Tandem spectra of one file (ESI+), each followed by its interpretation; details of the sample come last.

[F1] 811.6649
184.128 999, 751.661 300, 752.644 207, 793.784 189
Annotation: Best ion formula, uncertain: C47H92N2O6P+. This scan alone may not settle the call. Some main peaks are unassigned, so the spectrum may be mixed. Observed at 1331 s.

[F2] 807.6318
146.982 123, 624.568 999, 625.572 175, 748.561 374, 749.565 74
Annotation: Tentatively the lipid SM 40:2;O2 (C45H89N2O6P, [M+Na]+). Observed at 1337 s.
Peak assignments: m/z 146.982 C2H5NaO4P+; m/z 748.561 C42H80NNaO6P+ (C3H9N lost)

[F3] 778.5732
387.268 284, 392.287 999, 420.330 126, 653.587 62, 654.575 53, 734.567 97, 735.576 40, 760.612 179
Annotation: Best ion formula, uncertain: C45H81NO7P+. Observed at 1349 s.

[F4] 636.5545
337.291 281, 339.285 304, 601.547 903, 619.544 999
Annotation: Composition C39H74NO5+; not identified further. Some main peaks are unassigned, so the spectrum may be mixed. Observed at 1351 s.

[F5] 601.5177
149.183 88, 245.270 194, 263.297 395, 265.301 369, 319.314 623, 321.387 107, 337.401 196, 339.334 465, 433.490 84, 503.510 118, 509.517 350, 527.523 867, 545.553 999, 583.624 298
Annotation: Best ion formula, uncertain: C39H69O4+. This scan alone may not settle the call. Observed at 1351 s.

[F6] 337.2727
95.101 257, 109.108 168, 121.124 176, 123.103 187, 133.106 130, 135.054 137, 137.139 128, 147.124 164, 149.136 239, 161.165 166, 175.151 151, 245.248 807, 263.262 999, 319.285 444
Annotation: Best ion formula, uncertain: C21H37O3+. Observed at 1354 s.

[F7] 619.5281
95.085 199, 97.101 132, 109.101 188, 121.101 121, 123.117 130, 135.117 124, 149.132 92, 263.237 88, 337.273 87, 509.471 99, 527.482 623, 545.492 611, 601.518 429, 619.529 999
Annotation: C39H71O5+; most likely C39H70O5 as [M+H]+. No structure assigned. Observed at 1354 s.
Peak assignments: m/z 95.085 C7H11+; m/z 97.101 C7H13+; m/z 109.101 C8H13+; m/z 121.101 C9H13+; m/z 123.117 C9H15+; m/z 135.117 C10H15+; m/z 149.132 C11H17+; m/z 263.237 C18H31O+; m/z 337.273 C21H37O3+; m/z 509.471 C36H61O+; m/z 527.482 C36H63O2+ (C3H8O3 lost); m/z 545.492 C36H65O3+ (C3H6O2 lost); m/z 601.518 C39H69O4+ (H2O lost); m/z 619.529 precursor

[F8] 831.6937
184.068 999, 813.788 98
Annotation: Best ion formula, uncertain: C47H96N2O7P+. Observed at 1356 s.

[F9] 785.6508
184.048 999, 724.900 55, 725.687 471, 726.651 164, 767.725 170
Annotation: Composition C45H90N2O6P+; not identified further. This scan alone may not settle the call. Observed at 1356 s.

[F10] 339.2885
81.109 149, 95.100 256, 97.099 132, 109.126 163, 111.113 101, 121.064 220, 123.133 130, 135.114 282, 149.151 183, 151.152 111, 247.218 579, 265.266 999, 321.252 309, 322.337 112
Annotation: Composition C21H39O3+; not identified further. This scan alone may not settle the call. Observed at 1357 s.

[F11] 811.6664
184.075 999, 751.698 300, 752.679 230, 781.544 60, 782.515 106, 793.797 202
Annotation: Likely the lipid SM 42:3;O2 (C47H91N2O6P, [M+H]+). This scan alone may not settle the call. Observed at 1359 s.
Peak assignments: m/z 184.075 C12H10NO+

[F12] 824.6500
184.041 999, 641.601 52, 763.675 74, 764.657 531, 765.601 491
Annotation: Best ion formula, uncertain: C48H91NO7P+. This scan alone may not settle the call. Observed at 1360 s.

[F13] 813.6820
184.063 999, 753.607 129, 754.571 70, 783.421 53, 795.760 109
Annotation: C47H94N2O6P+; most likely C47H93N2O6P as [M+H]+. No structure assigned. Observed at 1362 s.

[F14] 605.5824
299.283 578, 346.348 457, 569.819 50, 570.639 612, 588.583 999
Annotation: Likely inorganic or metal-containing ion. This scan alone may not settle the call. Observed at 1363 s.

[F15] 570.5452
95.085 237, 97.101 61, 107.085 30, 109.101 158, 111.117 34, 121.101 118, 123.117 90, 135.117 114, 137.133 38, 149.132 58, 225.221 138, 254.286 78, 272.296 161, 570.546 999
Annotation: Small ions: 149.132 C11H17+, 137.133 C10H17+, 135.117 C10H15+, 123.117 C9H15+, 121.101 C9H13+, 111.117 C8H15+, 109.101 C8H13+, 107.085 C8H11+, 97.101 C7H13+, 95.085 C7H11+. Observed at 1364 s.

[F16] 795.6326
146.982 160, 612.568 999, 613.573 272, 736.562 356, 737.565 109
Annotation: C44H89N2NaO6P+; most likely C44H89N2O6P as [M+Na]+. No structure assigned. Class: Sphingolipids. Observed at 1365 s.
Peak assignments: m/z 146.982 C2H5NaO4P+; m/z 736.562 C41H80NNaO6P+ (C3H9N lost)

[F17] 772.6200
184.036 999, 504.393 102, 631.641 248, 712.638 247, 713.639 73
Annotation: Likely the lipid PC O-36:2 (C44H86NO7P, [M+H]+). Observed at 1367 s.
Peak assignments: m/z 184.036 C4H11NO5P+

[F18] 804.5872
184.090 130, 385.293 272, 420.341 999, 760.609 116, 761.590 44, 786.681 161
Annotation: Composition C47H83NO7P+; not identified further. This scan alone may not settle the call. Observed at 1371 s.

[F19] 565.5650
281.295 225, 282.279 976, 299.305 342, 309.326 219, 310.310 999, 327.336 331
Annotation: [M+H]+ of C36H72N2O2; probably N-[2-(hexadecanoylamino)ethyl]octadecanamide, CCCCCCCCCCCCCCCCCC(=O)NCCNC(=O)CCCCCCCCCCCCCCC or a near isomer. Class: Fatty Acyls. Observed at 1373 s.
Structure candidates for C36H72N2O2 [M+H]+, most likely first: N-[2-(hexadecanoylamino)ethyl]octadecanamide, CCCCCCCCCCCCCCCCCC(=O)NCCNC(=O)CCCCCCCCCCCCCCC, p=0.73; not listed, p=0.27
Peak assignments: m/z 281.295 C18H37N2+; m/z 282.279 C18H36NO+; m/z 299.305 C18H39N2O+; m/z 309.326 C20H41N2+; m/z 310.310 C20H40NO+; m/z 327.336 C20H43N2O+

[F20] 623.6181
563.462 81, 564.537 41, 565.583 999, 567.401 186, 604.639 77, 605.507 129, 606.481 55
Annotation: Likely inorganic or metal-containing ion. This scan alone may not settle the call. Observed at 1375 s.

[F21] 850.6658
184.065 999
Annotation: Best ion formula, uncertain: C50H93NO7P+. This scan alone may not settle the call. Observed at 1377 s.

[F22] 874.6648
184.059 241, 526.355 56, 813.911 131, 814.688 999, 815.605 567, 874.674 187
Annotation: Best ion formula, uncertain: C52H93NO7P+. This scan alone may not settle the call. Observed at 1378 s.

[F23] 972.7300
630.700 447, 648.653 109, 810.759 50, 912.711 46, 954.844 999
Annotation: Best ion formula, uncertain: C54H102NO13+. This scan alone may not settle the call. Some main peaks are unassigned, so the spectrum may be mixed. Observed at 1383 s.

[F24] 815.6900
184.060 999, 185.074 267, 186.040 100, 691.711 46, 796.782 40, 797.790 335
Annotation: Best ion formula, uncertain: C47H94N2O6P+. What was isolated is the M+2 isotope of that ion. Observed at 1384 s.

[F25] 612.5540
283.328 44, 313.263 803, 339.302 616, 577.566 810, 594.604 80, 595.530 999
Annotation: Composition C37H74NO5+; not identified further. This scan alone may not settle the call. Observed at 1403 s.

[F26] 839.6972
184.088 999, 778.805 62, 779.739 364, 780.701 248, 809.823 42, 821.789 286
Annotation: Tentatively the lipid SM 44:3;O2 (C49H95N2O6P, [M+H]+). This scan alone may not settle the call. Observed at 1403 s.
Peak assignments: m/z 780.701 C48H95NO4P+ (CHNO2 lost)

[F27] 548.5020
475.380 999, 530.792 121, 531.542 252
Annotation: Composition C35H66NO3+; not identified further. This scan alone may not settle the call. Some main peaks are unassigned, so the spectrum may be mixed. Observed at 1410 s.

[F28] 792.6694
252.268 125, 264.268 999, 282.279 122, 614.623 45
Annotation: Likely the lipid HexCer 42:2;O2 (C48H91NO8, [M+H-H2O]+). Observed at 1412 s.
Peak assignments: m/z 252.268 C17H34N+; m/z 264.268 C18H34N+; m/z 282.279 C18H36NO+; m/z 614.623 C42H80NO+

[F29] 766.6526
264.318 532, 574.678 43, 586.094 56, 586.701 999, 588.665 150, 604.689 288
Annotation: Composition C46H88NO7+; not identified further. This scan alone may not settle the call. Some main peaks are unassigned, so the spectrum may be mixed. Observed at 1414 s.

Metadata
Acquired on: LTQ Velos ETD
Sample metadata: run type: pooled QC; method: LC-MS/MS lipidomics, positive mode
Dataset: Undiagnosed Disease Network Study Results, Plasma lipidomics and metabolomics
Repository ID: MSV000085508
